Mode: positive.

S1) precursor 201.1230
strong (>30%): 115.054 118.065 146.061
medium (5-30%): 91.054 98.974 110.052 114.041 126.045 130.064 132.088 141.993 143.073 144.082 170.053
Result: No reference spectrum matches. Formula candidates: C9H17N2O3+, score 0.10. Elutes at 47 s.

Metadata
Acquired on: maxis
Preparation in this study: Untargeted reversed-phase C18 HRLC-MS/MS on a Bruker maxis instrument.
Medium: RPMI
Run type: medium control
Data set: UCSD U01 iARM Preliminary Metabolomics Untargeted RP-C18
Tags: UCSD U01
